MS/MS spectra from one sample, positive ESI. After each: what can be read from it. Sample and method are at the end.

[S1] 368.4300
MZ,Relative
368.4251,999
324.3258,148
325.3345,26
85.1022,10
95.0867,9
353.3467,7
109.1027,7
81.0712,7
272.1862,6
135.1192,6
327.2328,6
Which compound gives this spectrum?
Fragments with one fitting formula: 95.0867 C7H11+, 85.1022 C6H13+. No confident formula. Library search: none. It comes off at 6.6 min.

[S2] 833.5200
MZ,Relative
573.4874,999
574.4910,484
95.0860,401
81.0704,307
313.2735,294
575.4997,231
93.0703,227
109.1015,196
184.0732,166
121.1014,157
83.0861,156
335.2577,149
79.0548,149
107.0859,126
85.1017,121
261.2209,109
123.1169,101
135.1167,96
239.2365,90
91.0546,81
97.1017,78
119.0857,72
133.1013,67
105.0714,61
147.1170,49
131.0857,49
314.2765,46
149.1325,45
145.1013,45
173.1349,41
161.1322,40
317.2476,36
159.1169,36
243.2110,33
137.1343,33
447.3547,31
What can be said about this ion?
Ion C43H78O13P+, likely [M+H]+ of C43H77O13P; structure open. Likely class: Glycerophospholipids. A better scan would help confirm this. It comes off at 7.8 min.
Fragment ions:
  573.4874 C37H65O4+
  335.2577 C21H35O3+
  313.2735 C19H37O3+
  261.2209 C18H29O+
  239.2365 C16H31O+
  184.0732 C9H12O4+•
  149.1325 C11H17+
  147.1170 C11H15+
  145.1013 C11H13+
  135.1167 C10H15+
  133.1013 C10H13+
  131.0857 C10H11+
  123.1169 C9H15+
  121.1014 C9H13+
  119.0857 C9H11+
  109.1015 C8H13+
  107.0859 C8H11+
  97.1017 C7H13+
  95.0860 C7H11+
  93.0703 C7H9+
  91.0546 C7H7+
  85.1017 C6H13+
  83.0861 C6H11+
  81.0704 C6H9+
  79.0548 C6H7+

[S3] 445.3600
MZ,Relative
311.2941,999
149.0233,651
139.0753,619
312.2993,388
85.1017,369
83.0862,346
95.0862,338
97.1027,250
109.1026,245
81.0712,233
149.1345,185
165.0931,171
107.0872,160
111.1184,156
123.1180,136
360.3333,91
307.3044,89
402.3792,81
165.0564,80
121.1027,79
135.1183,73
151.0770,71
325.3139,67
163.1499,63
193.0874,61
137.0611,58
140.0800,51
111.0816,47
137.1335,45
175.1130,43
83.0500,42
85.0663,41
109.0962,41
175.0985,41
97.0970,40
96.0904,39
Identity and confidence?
Fragments with one fitting formula: 123.1180 C9H15+, 95.0862 C7H11+, 85.1017 C6H13+, 83.0862 C6H11+. No confident formula. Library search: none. It comes off at 6.5 min.

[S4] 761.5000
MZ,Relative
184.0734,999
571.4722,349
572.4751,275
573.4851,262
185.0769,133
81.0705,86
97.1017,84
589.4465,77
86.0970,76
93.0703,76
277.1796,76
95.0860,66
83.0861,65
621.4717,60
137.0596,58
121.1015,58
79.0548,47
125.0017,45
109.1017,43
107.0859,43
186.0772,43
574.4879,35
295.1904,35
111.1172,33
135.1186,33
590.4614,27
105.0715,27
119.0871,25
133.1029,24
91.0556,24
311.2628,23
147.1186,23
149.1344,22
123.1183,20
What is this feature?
Fragments with one fitting formula: 121.1015 C9H13+, 97.1017 C7H13+, 95.0860 C7H11+, 93.0703 C7H9+, 86.0970 C5H12N+, 83.0861 C6H11+, 81.0705 C6H9+. No confident formula. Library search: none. It comes off at 7.4 min.

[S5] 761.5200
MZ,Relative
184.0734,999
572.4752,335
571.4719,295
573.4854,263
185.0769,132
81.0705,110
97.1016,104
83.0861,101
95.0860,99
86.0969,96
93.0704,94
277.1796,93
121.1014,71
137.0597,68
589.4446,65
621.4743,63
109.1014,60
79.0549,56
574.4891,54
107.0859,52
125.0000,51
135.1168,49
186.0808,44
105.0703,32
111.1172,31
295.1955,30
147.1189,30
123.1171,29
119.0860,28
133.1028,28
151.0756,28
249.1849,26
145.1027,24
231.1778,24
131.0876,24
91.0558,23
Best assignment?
Fragments with one fitting formula: 121.1014 C9H13+, 109.1014 C8H13+, 107.0859 C8H11+, 97.1016 C7H13+, 95.0860 C7H11+, 93.0704 C7H9+, 86.0969 C5H12N+, 83.0861 C6H11+, 81.0705 C6H9+, 79.0549 C6H7+. No confident formula. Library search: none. It comes off at 7.1 min.

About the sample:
Sample origin: Zea mays
Instrument: Q-Exactive
Health: infected
Method: Q-Exactive LC-MS/MS
Project: 3D-Maize I
